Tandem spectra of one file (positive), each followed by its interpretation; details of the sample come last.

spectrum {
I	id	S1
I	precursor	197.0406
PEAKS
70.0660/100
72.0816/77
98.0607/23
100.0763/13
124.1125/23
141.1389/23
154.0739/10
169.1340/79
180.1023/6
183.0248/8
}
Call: Reads as inorganic or metal-containing ion. This scan alone may not settle the call. tR 3.3 min.

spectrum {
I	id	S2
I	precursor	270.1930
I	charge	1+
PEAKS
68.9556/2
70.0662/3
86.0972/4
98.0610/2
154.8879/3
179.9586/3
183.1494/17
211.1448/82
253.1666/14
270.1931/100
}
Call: Tentatively cyclo(L-Leu-Arg), CC(C)CC1NC(=O)C(CCCNC(=N)N)NC1=O or a related isomer (C12H23N5O2, [M+H]+). tR 3.4 min.
Candidates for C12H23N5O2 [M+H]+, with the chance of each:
- cyclo(L-Leu-Arg), CC(C)CC1NC(=O)C(CCCNC(=N)N)NC1=O: 42%
- CCC(C)C1NC(=O)C(CCCNC(=N)N)NC1=O (in silico): 7%
- not listed: 51%
Peak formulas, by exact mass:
- 270.1931 = C12H24N5O2+ precursor
- 253.1666 = C12H21N4O2+
- 211.1448 = C11H19N2O2+
- 183.1494 = C10H19N2O+
- 86.0972 = C5H12N+

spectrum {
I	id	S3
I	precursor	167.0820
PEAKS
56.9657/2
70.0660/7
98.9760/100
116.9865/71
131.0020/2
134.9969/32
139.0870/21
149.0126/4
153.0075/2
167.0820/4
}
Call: Ion formula probably C8H11N2O2+. Much of the strong signal is not assigned to this ion. tR 3.4 min.

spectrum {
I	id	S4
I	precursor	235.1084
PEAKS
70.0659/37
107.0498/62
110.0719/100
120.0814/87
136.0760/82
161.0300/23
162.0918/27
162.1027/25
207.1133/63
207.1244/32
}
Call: Ion C12H15N2O3+, likely [M+H]+ of C12H14N2O3; structure open. tR 3.4 min.
Candidates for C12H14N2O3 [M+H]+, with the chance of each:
- cyclo(L-Tyr-Ala), CC1NC(=O)C(Cc2ccc(O)cc2)NC1=O: 42%
- CYCLO(-PHE-SER), O=C1NC(Cc2ccccc2)C(=O)NC1CO: 3%
- not listed: 55%
Peak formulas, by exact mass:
- 207.1133 = C11H15N2O2+
- 162.0918 = C10H12NO+
- 136.0760 = C8H10NO+
- 120.0814 = C8H10N+
- 107.0498 = C7H7O+
- 70.0659 = C4H8N+

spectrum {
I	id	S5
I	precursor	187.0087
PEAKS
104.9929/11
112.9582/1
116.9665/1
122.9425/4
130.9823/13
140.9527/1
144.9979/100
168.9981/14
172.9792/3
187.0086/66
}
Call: Reads as inorganic or metal-containing ion. This scan alone may not settle the call. tR 3.4 min.

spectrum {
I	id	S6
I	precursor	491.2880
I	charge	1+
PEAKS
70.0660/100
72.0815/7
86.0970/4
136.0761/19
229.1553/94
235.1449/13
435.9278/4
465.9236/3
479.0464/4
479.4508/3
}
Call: Ion C25H39N4O6+, likely [M+H]+ of C25H38N4O6; structure open. tR 3.5 min.
Candidates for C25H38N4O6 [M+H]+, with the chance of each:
- tyrosyl-l-valyl-l-prolyl-l-leucine, CC(C)CC(NC(=O)C1CCCN1C(=O)C(NC(=O)C(N)Cc1ccc(O)cc1)C(C)C)C(=O)O: 18%
- CCC(C)C(NC(=O)C1CCCN1C(=O)C(NC(=O)C(N)Cc1ccc(O)cc1)C(C)C)C(=O)O (in silico): 3%
- not listed: 79%
Peak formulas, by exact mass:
- 235.1449 = C13H19N2O2+
- 229.1553 = C11H21N2O3+
- 136.0761 = C8H10NO+
- 72.0815 = C4H10N+
- 70.0660 = C4H8N+

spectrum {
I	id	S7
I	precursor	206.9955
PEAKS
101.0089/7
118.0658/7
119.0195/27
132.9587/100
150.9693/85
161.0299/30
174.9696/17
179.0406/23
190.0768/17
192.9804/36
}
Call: Neutral losses: CH4O to 174.9696. Formula: undetermined. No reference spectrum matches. tR 3.5 min.

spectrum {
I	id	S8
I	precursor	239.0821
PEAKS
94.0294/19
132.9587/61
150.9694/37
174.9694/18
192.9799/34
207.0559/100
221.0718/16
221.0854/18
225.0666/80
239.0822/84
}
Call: Ion formula probably C14H11N2O2+. This spectrum alone may not be enough to confirm it. tR 3.5 min.
Candidates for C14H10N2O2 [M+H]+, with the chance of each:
- 3-benzylpyrrolo[1,2-a]pyrazine-1,4-dione, O=C1N=C(Cc2ccccc2)C(=O)n2cccc21: 17%
- not listed: 83%
Peak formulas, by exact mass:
- 239.0822 = C14H11N2O2+ precursor
- 225.0666 = C13H9N2O2+
- 221.0718 = C14H9N2O+
- 207.0559 = C13H7N2O+
- 94.0294 = C5H4NO+

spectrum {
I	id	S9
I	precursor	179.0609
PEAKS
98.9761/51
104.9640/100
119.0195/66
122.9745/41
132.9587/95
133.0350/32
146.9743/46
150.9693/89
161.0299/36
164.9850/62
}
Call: Ion formula probably C12H7N2+. May be an in-source fragment. Much of the strong signal is not assigned to this ion. tR 3.5 min.

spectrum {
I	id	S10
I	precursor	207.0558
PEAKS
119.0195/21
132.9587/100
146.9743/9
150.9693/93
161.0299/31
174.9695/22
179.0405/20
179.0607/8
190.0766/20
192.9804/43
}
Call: Ion formula probably C13H7N2O+. Much of the strong signal is not assigned to this ion. tR 3.5 min.

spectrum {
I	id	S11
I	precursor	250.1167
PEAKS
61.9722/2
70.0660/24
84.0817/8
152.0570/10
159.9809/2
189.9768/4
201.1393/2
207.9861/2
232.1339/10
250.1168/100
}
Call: Ion C10H17N3NaO3+, likely [M+Na]+ of C10H17N3O3; structure open. This ion alone may not settle the call. tR 3.5 min.
Peak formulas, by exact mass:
- 250.1168 = C10H17N3NaO3+ precursor
- 84.0817 = C5H10N+
- 70.0660 = C4H8N+

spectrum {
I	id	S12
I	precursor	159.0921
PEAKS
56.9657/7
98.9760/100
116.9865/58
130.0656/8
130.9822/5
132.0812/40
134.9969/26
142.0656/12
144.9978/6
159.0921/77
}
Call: Ion formula probably C10H11N2+. Much of the strong signal is not assigned to this ion. tR 3.6 min.

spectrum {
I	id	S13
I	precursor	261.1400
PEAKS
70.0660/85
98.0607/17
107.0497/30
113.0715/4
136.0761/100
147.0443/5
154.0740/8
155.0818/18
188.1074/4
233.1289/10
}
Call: Small ions: 155.0818 C7H11N2O2+, 98.0607 C5H8NO+. Formula: undetermined. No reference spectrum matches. tR 3.6 min.

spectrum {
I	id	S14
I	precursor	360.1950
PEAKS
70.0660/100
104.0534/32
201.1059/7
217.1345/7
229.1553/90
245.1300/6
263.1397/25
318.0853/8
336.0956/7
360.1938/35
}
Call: Ion C16H30N3O4S+, likely [M+H]+ of C16H29N3O4S; structure open. tR 3.6 min.
Candidates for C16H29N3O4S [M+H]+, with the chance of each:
- Met-Pro-Leu, CSCCC(N)C(=O)N1CCCC1C(=O)NC(CC(C)C)C(=O)O: 20%
- Met-Pro-Ile, CCC(C)C(NC(=O)C1CCCN1C(=O)C(N)CCSC)C(=O)O: 17%
- not listed: 63%
Peak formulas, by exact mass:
- 360.1938 = C16H30N3O4S+ precursor
- 263.1397 = C14H19N2O3+
- 245.1300 = C14H17N2O2+
- 229.1553 = C11H21N2O3+
- 217.1345 = C13H17N2O+
- 201.1059 = C9H17N2OS+
- 104.0534 = C4H10NS+
- 70.0660 = C4H8N+

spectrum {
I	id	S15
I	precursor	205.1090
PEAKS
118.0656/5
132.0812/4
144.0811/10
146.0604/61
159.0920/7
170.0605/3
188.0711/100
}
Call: Ion formula C10H13N4O+; adduct and structure open. This ion alone may not settle the call. tR 3.6 min.

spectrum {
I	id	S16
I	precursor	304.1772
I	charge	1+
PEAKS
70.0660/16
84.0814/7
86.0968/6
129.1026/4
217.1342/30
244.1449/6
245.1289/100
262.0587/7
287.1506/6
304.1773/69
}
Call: Likely N=C(N)NCCCC1NC(=O)C(Cc2ccccc2)NC1=O or a close isomer (C15H21N5O2, [M+H]+). tR 3.6 min.
Candidates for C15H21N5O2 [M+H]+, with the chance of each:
- N=C(N)NCCCC1NC(=O)C(Cc2ccccc2)NC1=O: 73%
- not listed: 27%
Peak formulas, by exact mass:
- 304.1773 = C15H22N5O2+ precursor
- 287.1506 = C15H19N4O2+
- 245.1289 = C14H17N2O2+
- 244.1449 = C14H18N3O+
- 217.1342 = C13H17N2O+
- 129.1026 = C6H13N2O+
- 86.0968 = C5H12N+
- 84.0814 = C5H10N+
- 70.0660 = C4H8N+

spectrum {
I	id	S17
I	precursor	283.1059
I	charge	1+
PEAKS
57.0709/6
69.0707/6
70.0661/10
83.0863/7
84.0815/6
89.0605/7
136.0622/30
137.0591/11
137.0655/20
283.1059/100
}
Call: Tentatively cyclo(tyrosyl-prolyl), O=C1NC(Cc2ccc(O)cc2)C(=O)N2CCCC12 or a related isomer (C14H16N2O3, [M+Na]+). This ion alone may not settle the call. tR 3.7 min.
Peak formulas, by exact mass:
- 283.1059 = C14H16N2NaO3+ precursor
- 84.0815 = C5H10N+
- 83.0863 = C6H11+
- 70.0661 = C4H8N+
- 69.0707 = C5H9+
- 57.0709 = C4H9+

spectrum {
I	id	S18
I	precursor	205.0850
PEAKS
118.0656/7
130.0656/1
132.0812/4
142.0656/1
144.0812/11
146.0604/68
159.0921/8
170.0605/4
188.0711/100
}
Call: Small ions: 159.0921 C10H11N2+, 144.0812 C10H10N+. Formula: undetermined. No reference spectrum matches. tR 3.7 min.

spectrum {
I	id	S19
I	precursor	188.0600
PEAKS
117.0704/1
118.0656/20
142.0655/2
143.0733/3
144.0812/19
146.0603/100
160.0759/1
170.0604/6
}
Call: Small ions: 146.0603 C9H8NO+, 118.0656 C8H8N+. Formula: undetermined. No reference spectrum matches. tR 3.7 min.

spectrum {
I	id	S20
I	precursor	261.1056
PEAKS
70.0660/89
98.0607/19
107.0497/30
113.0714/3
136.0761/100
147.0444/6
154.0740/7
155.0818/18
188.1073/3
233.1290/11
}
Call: Small ions: 136.0761 C8H10NO+, 107.0497 C7H7O+, 98.0607 C5H8NO+. Often a marker: 136.0761 (tyrosine immonium); isomers are possible. Formula: undetermined. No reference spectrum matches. tR 3.7 min.

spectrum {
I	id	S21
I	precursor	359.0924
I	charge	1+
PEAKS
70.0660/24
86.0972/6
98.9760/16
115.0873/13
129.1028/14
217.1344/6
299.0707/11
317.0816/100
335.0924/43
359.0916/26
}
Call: Neutral losses: C2H2O to 317.0816, C2H4O2 to 299.0707. Small ions: 129.1028 C6H13N2O+, 115.0873 C5H11N2O+, 86.0972 C5H12N+. Formula: undetermined. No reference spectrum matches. tR 3.8 min.

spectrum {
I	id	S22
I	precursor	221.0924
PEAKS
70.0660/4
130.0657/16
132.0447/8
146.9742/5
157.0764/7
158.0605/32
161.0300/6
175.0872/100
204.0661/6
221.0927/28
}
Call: [M+H]+ of C11H12N2O3; best candidate, uncertain: Oxindolylalanine, NC(CC1C(=O)Nc2ccccc21)C(=O)O. tR 3.8 min.
Candidates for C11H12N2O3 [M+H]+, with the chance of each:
- Oxindolylalanine, NC(CC1C(=O)Nc2ccccc21)C(=O)O: 63%
- O=C(O)C1CC2c3ccccc3NOC2N1: 4%
- 2-(3-amino-2-oxo-3,4-dihydro-1H-quinolin-4-yl)acetic acid, NC1C(=O)Nc2ccccc2C1CC(=O)O: 4%
- O=C(O)C1CC2(O)c3ccccc3NC2N1: 3%
- not listed: 26%
Peak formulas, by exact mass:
- 221.0927 = C11H13N2O3+ precursor
- 204.0661 = C11H10NO3+
- 175.0872 = C10H11N2O+
- 158.0605 = C10H8NO+
- 157.0764 = C10H9N2+
- 132.0447 = C8H6NO+
- 130.0657 = C9H8N+
- 70.0660 = C4H8N+

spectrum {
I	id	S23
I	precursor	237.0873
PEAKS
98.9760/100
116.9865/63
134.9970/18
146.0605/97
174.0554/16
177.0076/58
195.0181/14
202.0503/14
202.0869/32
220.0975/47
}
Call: Ion formula C11H13N2O4+; adduct and structure open. Much of the strong signal is not assigned to this ion. tR 3.8 min.

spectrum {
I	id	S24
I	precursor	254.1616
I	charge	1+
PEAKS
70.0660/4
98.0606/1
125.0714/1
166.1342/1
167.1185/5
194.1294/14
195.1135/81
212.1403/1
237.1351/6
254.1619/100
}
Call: Tentatively Verpacamide A, NC(N)=NCCCC1NC(=O)C2CCCN2C1=O or a related isomer (C11H19N5O2, [M+H]+). Class: Carboxylic acids and derivatives. tR 3.8 min.
Candidates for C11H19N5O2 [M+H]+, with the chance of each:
- Verpacamide A, NC(N)=NCCCC1NC(=O)C2CCCN2C1=O: 60%
- not listed: 40%
Peak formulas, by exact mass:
- 254.1619 = C11H20N5O2+ precursor
- 237.1351 = C11H17N4O2+
- 195.1135 = C10H15N2O2+
- 194.1294 = C10H16N3O+
- 167.1185 = C9H15N2O+
- 70.0660 = C4H8N+

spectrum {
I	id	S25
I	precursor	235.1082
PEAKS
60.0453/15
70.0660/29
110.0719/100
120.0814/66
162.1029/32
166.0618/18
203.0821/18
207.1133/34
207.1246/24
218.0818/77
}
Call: Ion C12H15N2O3+, likely [M+H]+ of C12H14N2O3; structure open. tR 3.8 min.
Candidates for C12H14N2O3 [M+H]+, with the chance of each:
- CYCLO(-PHE-SER), O=C1NC(Cc2ccccc2)C(=O)NC1CO: 26%
- not listed: 74%
Peak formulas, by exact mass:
- 218.0818 = C12H12NO3+
- 207.1133 = C11H15N2O2+
- 203.0821 = C11H11N2O2+
- 120.0814 = C8H10N+
- 70.0660 = C4H8N+
- 60.0453 = C2H6NO+

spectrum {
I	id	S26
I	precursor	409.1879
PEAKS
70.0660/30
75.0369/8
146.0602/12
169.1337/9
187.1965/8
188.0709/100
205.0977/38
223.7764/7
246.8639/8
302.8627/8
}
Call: Likely Tryptophan, NC(Cc1c[nH]c2ccccc12)C(=O)O (C11H12N2O2, [2M+H]+). This ion alone may not settle the call. tR 3.8 min.
Peak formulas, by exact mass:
- 205.0977 = C11H13N2O2+
- 188.0709 = C11H10NO2+ (piece *C(Cc1c[nH]c2ccccc12)C(=O)O)
- 169.1337 = C9H17N2O+
- 146.0602 = C9H8NO+
- 70.0660 = C4H8N+

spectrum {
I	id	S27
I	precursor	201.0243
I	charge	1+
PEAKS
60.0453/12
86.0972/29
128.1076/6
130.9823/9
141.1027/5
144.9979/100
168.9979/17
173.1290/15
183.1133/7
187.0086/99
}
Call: Neutral losses: CH4O to 168.9979. Formula: undetermined. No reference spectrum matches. tR 3.8 min.

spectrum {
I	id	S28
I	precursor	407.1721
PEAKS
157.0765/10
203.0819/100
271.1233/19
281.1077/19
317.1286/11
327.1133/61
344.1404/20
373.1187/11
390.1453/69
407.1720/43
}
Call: [M+H]+ of C22H22N4O4; best candidate, uncertain: NC(Cc1c(-c2[nH]c3ccccc3c2CC(N)C(=O)O)[nH]c2ccccc12)C(=O)O. tR 3.8 min.
Candidates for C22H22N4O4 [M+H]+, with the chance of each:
- NC(Cc1c(-c2[nH]c3ccccc3c2CC(N)C(=O)O)[nH]c2ccccc12)C(=O)O: 52%
- NC(Cc1cn(C2(CC(N)C(=O)O)C=Nc3ccccc32)c2ccccc12)C(=O)O: 4%
- not listed: 44%
Peak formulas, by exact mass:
- 407.1720 = C22H23N4O4+ precursor
- 390.1453 = C22H20N3O4+
- 344.1404 = C21H18N3O2+
- 327.1133 = C21H15N2O2+
- 281.1077 = C20H13N2+
- 271.1233 = C19H15N2+
- 203.0819 = C11H11N2O2+
- 157.0765 = C10H9N2+

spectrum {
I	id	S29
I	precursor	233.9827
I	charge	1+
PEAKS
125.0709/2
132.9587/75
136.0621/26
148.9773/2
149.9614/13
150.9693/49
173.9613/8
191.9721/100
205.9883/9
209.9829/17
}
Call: Reads as inorganic or metal-containing ion. tR 3.8 min.

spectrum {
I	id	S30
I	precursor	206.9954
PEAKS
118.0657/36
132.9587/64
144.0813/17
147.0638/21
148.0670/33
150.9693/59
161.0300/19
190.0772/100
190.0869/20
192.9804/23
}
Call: Formula: undetermined. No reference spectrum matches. tR 3.8 min.

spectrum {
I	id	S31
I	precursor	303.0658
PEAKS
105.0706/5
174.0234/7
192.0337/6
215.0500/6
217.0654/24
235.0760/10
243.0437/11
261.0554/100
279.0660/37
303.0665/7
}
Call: Probably not a sample metabolite as such: calcium adduct ion, CaC13H15N2O4+. tR 3.8 min.

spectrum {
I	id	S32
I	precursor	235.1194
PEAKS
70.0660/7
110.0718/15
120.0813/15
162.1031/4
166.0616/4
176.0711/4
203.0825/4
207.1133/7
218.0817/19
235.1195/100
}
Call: Ion formula C11H15N4O2+; adduct and structure open. tR 3.8 min.
Peak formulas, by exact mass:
- 235.1195 = C11H15N4O2+ precursor
- 176.0711 = C10H10NO2+
- 166.0616 = C7H8N3O2+
- 162.1031 = C9H12N3+
- 120.0813 = C8H10N+
- 110.0718 = C5H8N3+
- 70.0660 = C4H8N+

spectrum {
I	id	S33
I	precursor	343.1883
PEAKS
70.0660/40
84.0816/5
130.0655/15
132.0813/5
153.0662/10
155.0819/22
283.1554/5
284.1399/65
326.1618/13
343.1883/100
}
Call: Tentatively NC(N)=NCCCC1NC(=O)C(Cc2c[nH]c3ccccc23)NC1=O or a related isomer (C17H22N6O2, [M+H]+). tR 3.8 min.
Candidates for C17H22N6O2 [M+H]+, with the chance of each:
- NC(N)=NCCCC1NC(=O)C(Cc2c[nH]c3ccccc23)NC1=O: 54%
- not listed: 46%
Peak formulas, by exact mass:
- 343.1883 = C17H23N6O2+ precursor
- 326.1618 = C17H20N5O2+
- 284.1399 = C16H18N3O2+
- 283.1554 = C16H19N4O+
- 155.0819 = C7H11N2O2+
- 153.0662 = C7H9N2O2+
- 132.0813 = C9H10N+
- 130.0655 = C9H8N+
- 84.0816 = C5H10N+
- 70.0660 = C4H8N+

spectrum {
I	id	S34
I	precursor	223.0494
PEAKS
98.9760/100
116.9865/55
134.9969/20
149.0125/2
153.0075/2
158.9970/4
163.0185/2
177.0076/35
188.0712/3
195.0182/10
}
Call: Probably not a sample metabolite as such: calcium adduct ion, CaC6H15O6+. tR 3.8 min.

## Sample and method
Sample origin: Pseudomonas frederiksbergensis
Instrument: Q Exactive
Preparation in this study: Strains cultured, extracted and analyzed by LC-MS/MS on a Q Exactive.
Sample metadata: strain: OS210
Project: Tiny Earth JGI strains Batch 1
